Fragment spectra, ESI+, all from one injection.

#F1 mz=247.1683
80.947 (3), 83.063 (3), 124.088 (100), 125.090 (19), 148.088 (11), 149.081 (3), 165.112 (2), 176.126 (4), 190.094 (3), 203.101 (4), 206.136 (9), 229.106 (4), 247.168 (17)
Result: Composition C12H19N6+; not identified further. A better scan would help confirm this. tR 9.7 min.

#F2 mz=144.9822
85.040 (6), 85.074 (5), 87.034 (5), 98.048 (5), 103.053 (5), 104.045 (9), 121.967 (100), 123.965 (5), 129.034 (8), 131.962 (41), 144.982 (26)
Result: Reads as inorganic or metal-containing ion. tR 9.7 min.

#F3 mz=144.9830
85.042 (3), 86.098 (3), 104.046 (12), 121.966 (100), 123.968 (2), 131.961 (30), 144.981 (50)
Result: Tentative composition C5H2N2NaS+. A better scan would help confirm this. Much of the strong signal is not assigned to this ion. tR 9.7 min.

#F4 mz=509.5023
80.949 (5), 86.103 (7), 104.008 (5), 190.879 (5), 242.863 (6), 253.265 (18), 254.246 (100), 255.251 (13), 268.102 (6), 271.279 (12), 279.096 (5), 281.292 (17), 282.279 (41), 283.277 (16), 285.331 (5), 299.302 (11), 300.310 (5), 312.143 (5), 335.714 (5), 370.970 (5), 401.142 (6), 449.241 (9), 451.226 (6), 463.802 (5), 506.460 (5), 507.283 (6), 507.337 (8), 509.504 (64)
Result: Tentative composition C32H65N2O2+. A better scan would help confirm this. tR 9.7 min.
Possible structures for C32H64N2O2 [M+H]+ (probability): N-[2-(tetradecanoylamino)ethyl]hexadecanamide, CCCCCCCCCCCCCCCC(=O)NCCNC(=O)CCCCCCCCCCCCC: 11% | N-[4-(tetradecanoylamino)butyl]tetradecanamide, CCCCCCCCCCCCCC(=O)NCCCCNC(=O)CCCCCCCCCCCCC: 3% | other: 86%

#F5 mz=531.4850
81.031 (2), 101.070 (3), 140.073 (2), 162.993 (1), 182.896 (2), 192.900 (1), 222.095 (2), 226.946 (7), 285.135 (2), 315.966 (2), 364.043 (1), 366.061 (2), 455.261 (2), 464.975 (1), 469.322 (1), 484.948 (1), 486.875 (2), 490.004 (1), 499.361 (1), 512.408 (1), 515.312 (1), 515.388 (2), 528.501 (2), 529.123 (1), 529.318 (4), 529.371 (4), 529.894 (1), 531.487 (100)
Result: Tentative composition C32H64N2NaO2+. This ion alone may not settle the call. tR 9.7 min.

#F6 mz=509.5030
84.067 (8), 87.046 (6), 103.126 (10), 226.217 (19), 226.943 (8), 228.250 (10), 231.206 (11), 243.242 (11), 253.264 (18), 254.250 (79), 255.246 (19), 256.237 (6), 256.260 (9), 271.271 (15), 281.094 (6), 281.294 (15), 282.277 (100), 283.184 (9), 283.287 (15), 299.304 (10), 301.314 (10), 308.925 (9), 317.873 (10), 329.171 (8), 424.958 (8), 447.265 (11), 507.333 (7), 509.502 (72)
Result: Tentative composition C32H65N2O2+. A better scan would help confirm this. tR 9.7 min.
Possible structures for C32H64N2O2 [M+H]+ (probability): N-[2-(tetradecanoylamino)ethyl]hexadecanamide, CCCCCCCCCCCCCCCC(=O)NCCNC(=O)CCCCCCCCCCCCC: 11% | N-[4-(tetradecanoylamino)butyl]tetradecanamide, CCCCCCCCCCCCCC(=O)NCCCCNC(=O)CCCCCCCCCCCCC: 3% | other: 86%

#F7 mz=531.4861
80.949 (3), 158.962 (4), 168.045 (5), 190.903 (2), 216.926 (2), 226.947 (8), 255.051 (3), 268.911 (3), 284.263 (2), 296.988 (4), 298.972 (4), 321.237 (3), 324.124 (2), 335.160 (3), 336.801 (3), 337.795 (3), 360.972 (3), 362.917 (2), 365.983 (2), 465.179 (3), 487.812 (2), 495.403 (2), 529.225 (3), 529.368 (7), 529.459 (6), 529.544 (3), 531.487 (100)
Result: Tentative composition C32H64N2NaO2+. This ion alone may not settle the call. tR 9.7 min.

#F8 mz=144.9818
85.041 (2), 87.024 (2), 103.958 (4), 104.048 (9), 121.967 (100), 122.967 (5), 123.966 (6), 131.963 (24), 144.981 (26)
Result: Reads as inorganic or metal-containing ion. tR 9.8 min.

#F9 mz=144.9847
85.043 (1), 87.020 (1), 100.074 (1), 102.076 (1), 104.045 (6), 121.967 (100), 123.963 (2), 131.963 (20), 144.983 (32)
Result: Reads as inorganic or metal-containing ion. A better scan would help confirm this. tR 9.8 min.

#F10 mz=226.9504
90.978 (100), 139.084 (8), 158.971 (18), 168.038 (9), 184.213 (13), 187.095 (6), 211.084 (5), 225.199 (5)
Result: Reads as salt cluster ion (C3H3O6Na4+). A better scan would help confirm this. tR 9.8 min.

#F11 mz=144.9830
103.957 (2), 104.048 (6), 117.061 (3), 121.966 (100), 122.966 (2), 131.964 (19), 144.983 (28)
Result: Reads as inorganic or metal-containing ion. tR 9.8 min.

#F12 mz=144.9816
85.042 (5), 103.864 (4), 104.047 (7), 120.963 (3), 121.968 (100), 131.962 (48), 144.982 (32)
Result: Tentative composition C2H7ClO3P+. A better scan would help confirm this. Much of the strong signal is not assigned to this ion. tR 9.8 min.

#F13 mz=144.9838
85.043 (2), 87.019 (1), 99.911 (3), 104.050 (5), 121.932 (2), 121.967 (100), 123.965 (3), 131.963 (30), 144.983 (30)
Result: Tentative composition C5H2N2NaS+. A better scan would help confirm this. Much of the strong signal is not assigned to this ion. tR 9.8 min.

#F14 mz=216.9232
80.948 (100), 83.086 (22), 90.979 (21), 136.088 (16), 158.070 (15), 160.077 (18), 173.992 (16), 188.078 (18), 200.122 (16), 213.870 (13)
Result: Reads as salt cluster ion (C2O2ClF3Na3+). A better scan would help confirm this. tR 10.0 min.

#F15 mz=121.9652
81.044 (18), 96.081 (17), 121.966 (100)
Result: Reads as inorganic or metal-containing ion. A better scan would help confirm this. tR 10.0 min.

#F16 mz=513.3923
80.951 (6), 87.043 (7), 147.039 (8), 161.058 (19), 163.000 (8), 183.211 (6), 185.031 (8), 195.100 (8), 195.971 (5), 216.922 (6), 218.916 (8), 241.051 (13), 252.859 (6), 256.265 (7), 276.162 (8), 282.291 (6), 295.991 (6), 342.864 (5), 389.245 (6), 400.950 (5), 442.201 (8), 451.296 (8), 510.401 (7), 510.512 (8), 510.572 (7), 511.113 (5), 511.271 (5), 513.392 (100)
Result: Tentative composition C33H53O4+. A better scan would help confirm this. tR 10.1 min.

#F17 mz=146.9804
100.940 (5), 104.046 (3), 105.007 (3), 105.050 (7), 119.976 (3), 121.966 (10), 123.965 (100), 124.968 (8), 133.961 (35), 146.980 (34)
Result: Reads as inorganic or metal-containing ion. tR 10.1 min.

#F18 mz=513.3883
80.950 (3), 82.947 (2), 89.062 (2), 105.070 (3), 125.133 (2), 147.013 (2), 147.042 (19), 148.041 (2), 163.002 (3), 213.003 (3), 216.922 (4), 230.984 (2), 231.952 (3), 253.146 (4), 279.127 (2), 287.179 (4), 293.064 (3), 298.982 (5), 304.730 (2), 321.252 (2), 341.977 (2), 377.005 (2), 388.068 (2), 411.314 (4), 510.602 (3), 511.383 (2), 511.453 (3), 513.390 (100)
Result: Low-mass fragments fit 125.133 C9H17+, 105.070 C8H9+. No confident formula. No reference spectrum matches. tR 10.1 min.

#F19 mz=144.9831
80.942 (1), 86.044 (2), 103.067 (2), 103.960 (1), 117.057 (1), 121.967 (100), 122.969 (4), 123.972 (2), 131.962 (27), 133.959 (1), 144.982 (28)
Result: Reads as inorganic or metal-containing ion. tR 10.2 min.

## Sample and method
Sample origin: Homo sapiens
Instrument: maXis impact HD
Extract: 90% ethanol-water
Material: stool (fecal swab)
Method: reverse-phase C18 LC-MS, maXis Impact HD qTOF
Title: American Gut Phase 1 - Metabolomics
Tags: human, stool, fecal, metabolome
